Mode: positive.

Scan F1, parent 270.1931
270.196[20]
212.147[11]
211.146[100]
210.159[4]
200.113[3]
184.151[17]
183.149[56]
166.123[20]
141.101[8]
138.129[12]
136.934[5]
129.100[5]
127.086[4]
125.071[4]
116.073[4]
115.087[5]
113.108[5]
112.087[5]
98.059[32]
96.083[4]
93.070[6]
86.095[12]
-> Ion formula C12H24N5O2+; adduct and structure open. RT 105 s.

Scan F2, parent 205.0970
188.069[7]
186.935[6]
170.062[14]
163.982[7]
163.913[6]
158.084[7]
146.061[100] C9H8NO+ loss of C2H5NO
144.080[50] C10H10N+ loss of CH3NO2
144.018[7]
143.072[17] C10H9N+•
132.083[36]
130.071[10]
119.067[6]
118.065[76] C8H8N+ loss of C3H5NO2
117.074[8]
115.055[6] C9H7+ loss of C2H6N2O2
105.009[7]
100.930[6]
98.099[7]
91.057[6]
89.939[10]
84.960[12]
-> [M+H]+ of C11H12N2O2; best candidate, uncertain: Tryptophan, NC(Cc1c[nH]c2ccccc12)C(=O)O. Likely class: Indoles and derivatives. This scan alone may not settle the call. Confidence 0.67. RT 120 s.
Chance of each structure for C11H12N2O2 [M+H]+: Tryptophan, NC(Cc1c[nH]c2ccccc12)C(=O)O, p=0.67; something else, p=0.33

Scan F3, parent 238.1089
199.087[7]
196.081[7]
195.021[10]
192.104[26]
188.924[13]
185.162[8]
184.002[9]
178.119[8]
138.950[7]
135.077[8]
133.012[6]
132.081[100] C9H10N+
130.064[15] C9H8N+
116.942[7]
115.081[6]
115.055[15] C9H7+
105.068[19]
103.062[9]
97.088[8]
95.063[14]
86.096[6] C5H12N+
84.040[7]
-> C12H16NO4+; most likely C12H15NO4 as [M+H]+. No structure assigned. This scan alone may not settle the call. Confidence 0.72. RT 129 s.

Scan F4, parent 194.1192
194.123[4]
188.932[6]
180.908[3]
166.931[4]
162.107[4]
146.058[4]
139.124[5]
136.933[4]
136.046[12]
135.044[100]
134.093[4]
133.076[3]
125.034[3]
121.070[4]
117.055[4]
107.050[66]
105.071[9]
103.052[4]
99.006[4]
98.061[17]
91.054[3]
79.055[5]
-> Mass differences fit C3H9N to 135.044. Small ions: 107.050 C7H7O+. RT 132 s.

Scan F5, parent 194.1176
194.119[11] precursor
179.082[2]
172.952[3]
170.972[3]
136.047[9]
136.029[3]
135.045[100] C8H7O2+ loss of C3H9N
125.108[2]
122.124[2]
120.084[4]
108.049[3]
107.073[4]
107.049[39] C7H7O+ loss of C4H9NO
105.069[3]
99.065[6]
98.108[2]
98.060[31] C5H8NO+ loss of C6H8O
97.077[3]
80.056[3]
-> Ion formula C11H16NO2+; adduct and structure open. This scan alone may not settle the call. Confidence 0.97. RT 134 s.
Chance of each structure for C11H16NO2 [M]+: (4-carboxyphenyl)methyl-trimethylazanium, C[N+](C)(C)Cc1ccc(C(=O)O)cc1, p=0.30; something else, p=0.70

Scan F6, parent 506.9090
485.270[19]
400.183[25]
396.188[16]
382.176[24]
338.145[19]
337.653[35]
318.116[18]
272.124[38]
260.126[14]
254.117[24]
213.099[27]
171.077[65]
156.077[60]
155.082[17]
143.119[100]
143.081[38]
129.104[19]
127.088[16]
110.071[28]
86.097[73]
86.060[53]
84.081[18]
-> Small ions: 156.077 C6H10N3O2+, 143.119 C7H15N2O+, 143.081 C6H11N2O2+, 110.071 C5H8N3+, 86.097 C5H12N+, 86.060 C4H8NO+, 84.081 C5H10N+. RT 137 s.

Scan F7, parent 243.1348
223.090[3]
214.043[3]
197.126[6]
182.095[18]
173.121[4]
172.114[8]
170.097[7]
168.136[3]
167.075[13]
157.088[8]
156.021[3]
152.115[4]
146.059[5]
132.102[16] C6H14NO2+
130.065[4]
113.068[3]
103.054[4]
87.099[4]
86.097[81] C5H12N+
85.049[9]
84.045[100] C4H6NO+
77.037[3]
-> C11H19N2O4+; most likely C11H18N2O4 as [M+H]+. No structure assigned. This scan alone may not settle the call. Confidence 0.77. RT 152 s.
Chance of each structure: Pyroglutamylleucine, CC(C)CC(NC(=O)C1CCC(=O)N1)C(=O)O as [M+H]+, p=0.12; PyroglutamylIsoleucine, CCC(C)C(NC(=O)C1CCC(=O)N1)C(=O)O as [M+H]+, p=0.06; gamma-Glu-Ile, CCC(C)C(NC(=O)CCC(N)C(=O)O)C(=O)O as [M+H-H2O]+, p=0.04; something else, p=0.78

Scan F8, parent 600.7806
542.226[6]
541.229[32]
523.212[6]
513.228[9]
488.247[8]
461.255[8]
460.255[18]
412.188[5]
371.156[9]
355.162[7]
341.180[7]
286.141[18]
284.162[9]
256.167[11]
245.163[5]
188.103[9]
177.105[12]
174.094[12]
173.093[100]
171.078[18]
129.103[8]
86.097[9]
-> Small ions: 129.103 C6H13N2O+, 86.097 C5H12N+. RT 152 s.

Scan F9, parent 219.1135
193.081[10]
183.048[12]
175.065[9]
174.067[18] C11H10O2+•
161.057[9]
155.059[9]
145.076[8] C9H9N2+ loss of C3H6O2
144.074[12]
134.069[7]
134.011[12]
132.081[10] C9H10N+ loss of C3H5NO2
128.058[11]
122.018[10]
120.080[100] C8H10N+ loss of C4H5NO2
113.036[8]
106.066[10]
105.070[17] C8H9+
103.055[19] C8H7+
94.900[8]
94.067[10]
93.074[12]
91.056[25]
-> C12H15N2O2+; most likely C12H14N2O2 as [M+H]+. No structure assigned. Confidence 0.73. RT 153 s.

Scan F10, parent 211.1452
211.144[76] precursor
188.039[16]
183.150[35]
181.120[12]
172.951[12]
166.126[33]
166.086[14] C9H12NO2+ loss of C2H7N
163.046[13]
156.075[14]
155.155[23] C9H19N2+ loss of C2O2
154.073[100]
138.960[12]
138.127[88] C9H16N+ loss of C2H3NO2
120.080[40] C8H10N+ loss of C3H9NO2
114.092[86] C6H12NO+ loss of C5H7NO
109.076[13] C6H9N2+
106.064[12] C7H8N+
100.075[11] C5H10NO+
98.098[14]
98.061[19] C5H8NO+
86.960[12]
86.097[75] C5H12N+
-> Best ion formula, uncertain: C11H19N2O2+. Confidence 0.89. RT 154 s.

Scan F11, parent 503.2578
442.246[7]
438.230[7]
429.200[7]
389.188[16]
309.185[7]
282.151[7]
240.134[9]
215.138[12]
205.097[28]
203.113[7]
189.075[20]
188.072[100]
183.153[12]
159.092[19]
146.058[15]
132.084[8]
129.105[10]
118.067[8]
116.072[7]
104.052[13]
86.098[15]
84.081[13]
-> Small ions: 159.092 C10H11N2+, 84.081 C5H10N+. RT 161 s.

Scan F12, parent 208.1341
201.059[1]
178.116[2]
174.985[2]
165.138[2]
158.968[2]
158.016[2]
155.149[2]
154.072[6]
149.061[3]
131.052[4]
126.081[1]
121.990[2]
121.085[13]
120.082[100] C8H10N+ loss of C4H8O2
120.012[2]
107.049[8] C7H7O+
105.043[2]
103.054[15] C8H7+
98.061[5] C5H8NO+
86.095[3]
79.056[1]
77.040[2]
-> Ion formula C12H18NO2+; adduct and structure open. This scan alone may not settle the call. Confidence 0.97. RT 161 s.

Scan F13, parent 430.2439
430.247[8] precursor
402.121[5]
297.901[6]
282.150[5] C18H20NO2+
219.095[5]
217.128[7]
216.123[100] C10H18NO4+
183.147[11]
166.086[5] C9H12NO2+
159.063[15]
153.060[5]
150.055[9] C8H8NO2+
140.066[5]
124.125[5]
123.116[6] C9H15+
122.070[5]
115.039[8] C5H7O3+
102.092[15]
100.047[4]
86.096[14] C5H12N+
84.081[27] C5H10N+
81.071[8] C6H9+
-> Best ion formula, uncertain: C21H36NO8+. This scan alone may not settle the call. Confidence 0.78. RT 165 s.

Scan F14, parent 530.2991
470.197[5]
371.208[5] C20H27N4O3+
340.149[5] C15H22N3O6+
302.151[13] C16H20N3O3+
284.138[15] C16H18N3O2+
274.154[8] C15H20N3O2+
231.124[6]
230.160[21]
229.156[100] C14H19N3+•
217.141[7]
201.106[8]
190.117[5]
183.146[7]
156.081[9] C11H10N+
155.081[66] C7H11N2O2+
154.083[8]
129.102[5] C6H13N2O+
128.093[7]
127.087[51] C6H11N2O+
121.086[7] C5H13O3+
86.098[10]
84.045[7] C4H6NO+
-> Best ion formula, uncertain: C27H40N5O6+. Confidence 0.56. RT 169 s.

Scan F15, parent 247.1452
215.057[9]
194.942[7]
191.090[11]
177.084[7]
174.129[16] C12H16N+ loss of C2H3NO2
169.095[7]
164.924[9]
151.004[6]
145.014[7]
142.076[6]
130.064[11] C9H8N+
128.112[7]
121.088[5]
120.081[100] C8H10N+
117.076[7]
116.060[6]
113.033[9]
110.064[7]
105.071[13]
98.063[8]
91.054[15] C7H7+
84.961[5]
-> Ion formula C14H19N2O2+; adduct and structure open. This scan alone may not settle the call. Confidence 0.92. RT 181 s.

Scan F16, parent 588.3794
588.377[25] precursor
558.019[27]
448.821[17]
441.311[30] C27H41N2O3+
409.235[16] C21H33N2O6+
408.753[21]
358.211[22] C20H28N3O3+
342.238[27] C17H32N3O4+
330.139[19] C12H20N5O6+
325.225[21] C16H29N4O3+
308.006[18]
254.168[17]
248.978[16]
245.129[100] C14H17N2O2+
218.138[27] C10H20NO4+
217.136[38]
211.140[60] C6H19N4O4+
200.193[17]
183.148[81]
120.083[18]
110.070[17]
86.098[61]
-> Best ion formula, uncertain: C31H50N5O6+. This scan alone may not settle the call. Confidence 0.81. RT 189 s.
Chance of each structure for C31H49N5O6 [M+H]+: CCC(C)C(NC(=O)C(NC(=O)C1CCCN1C(=O)C(N)Cc1ccccc1)C(C)CC)C(=O)NC(C(=O)O)C(C)C, p=0.08; CCC(C)C(NC(=O)C1CCCN1C(=O)C(N)Cc1ccccc1)C(=O)NC(CC(C)C)C(=O)NC(C(=O)O)C(C)C, p=0.06; CCC(C)C(NC(=O)C1CCCN1C(=O)C(N)Cc1ccccc1)C(=O)NC(C(=O)NC(CC(C)C)C(=O)O)C(C)C (in silico), p=0.03; something else, p=0.83

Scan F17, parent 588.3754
588.377[29] precursor
579.304[12]
543.215[12]
471.289[17] C30H37N3O2+•
358.219[21] C16H30N4O5+•
344.251[14] C26H32+•
324.226[14]
313.121[12] C22H17O2+
267.015[11]
246.127[18] C18H16N+
245.127[44]
227.170[16]
218.139[15]
217.133[100] C13H17N2O+
211.143[52] C11H19N2O2+
199.181[36] C11H23N2O+
184.150[17]
183.151[91]
168.087[12] C5H14NO5+
136.078[15]
120.080[58] C8H10N+
86.094[29]
-> Best ion formula, uncertain: C31H50N5O6+. Confidence 0.80. RT 191 s.
Chance of each structure for C31H49N5O6 [M+H]+: CCC(C)C(NC(=O)C1CCCN1C(=O)C(N)Cc1ccccc1)C(=O)NC(CC(C)C)C(=O)NC(C(=O)O)C(C)C, p=0.09; CCC(C)C(NC(=O)C(NC(=O)C1CCCN1C(=O)C(N)Cc1ccccc1)C(C)CC)C(=O)NC(C(=O)O)C(C)C, p=0.09; CCC(C)C(NC(=O)C1CCCN1C(=O)C(N)Cc1ccccc1)C(=O)NC(C(=O)NC(CC(C)C)C(=O)O)C(C)C (in silico), p=0.04; something else, p=0.78

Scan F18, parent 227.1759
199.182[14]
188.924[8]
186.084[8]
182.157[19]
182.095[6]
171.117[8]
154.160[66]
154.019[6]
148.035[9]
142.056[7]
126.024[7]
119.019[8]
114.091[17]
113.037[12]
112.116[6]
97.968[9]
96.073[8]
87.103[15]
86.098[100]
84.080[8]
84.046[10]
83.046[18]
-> Ion formula C12H23N2O2+; adduct and structure open. RT 192 s.

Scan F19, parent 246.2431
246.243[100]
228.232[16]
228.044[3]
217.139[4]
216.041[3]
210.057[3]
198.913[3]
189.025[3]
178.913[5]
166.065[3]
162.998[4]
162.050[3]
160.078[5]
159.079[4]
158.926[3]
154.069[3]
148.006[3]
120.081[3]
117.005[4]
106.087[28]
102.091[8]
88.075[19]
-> C14H32NO2+; most likely C14H31NO2 as [M+H]+. No structure assigned. RT 218 s.

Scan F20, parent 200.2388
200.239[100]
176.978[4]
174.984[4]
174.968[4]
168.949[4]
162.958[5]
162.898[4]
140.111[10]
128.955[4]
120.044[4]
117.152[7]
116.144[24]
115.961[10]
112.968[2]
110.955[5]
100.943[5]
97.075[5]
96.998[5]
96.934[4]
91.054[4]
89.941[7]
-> Small ions: 116.144 C7H18N+. RT 230 s.

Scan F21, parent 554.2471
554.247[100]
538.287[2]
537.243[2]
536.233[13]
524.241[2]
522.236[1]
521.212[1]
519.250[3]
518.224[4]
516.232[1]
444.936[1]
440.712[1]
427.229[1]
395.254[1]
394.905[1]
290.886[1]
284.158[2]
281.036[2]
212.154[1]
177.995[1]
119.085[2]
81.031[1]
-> Mass differences fit 2 H2O to 518.224. Small ions: 119.085 C9H11+. RT 239 s.

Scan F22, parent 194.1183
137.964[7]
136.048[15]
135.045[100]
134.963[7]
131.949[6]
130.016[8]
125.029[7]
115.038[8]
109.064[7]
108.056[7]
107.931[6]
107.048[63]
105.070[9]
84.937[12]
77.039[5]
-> Ion formula C11H16NO2+; adduct and structure open. This scan alone may not settle the call. RT 241 s.

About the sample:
Organism or sample type: Fusobacterium nucleatum
Instrument: maXis
Sample metadata: time: 72 h anaerobic incubation; material: bacterial culture; strain: Fusobacterium nucleatum CTI_01; medium: fecal culture medium with bile salts; extract: methanol; method: polar C18 reverse phase, positive ESI, maXis Q-ToF
Title: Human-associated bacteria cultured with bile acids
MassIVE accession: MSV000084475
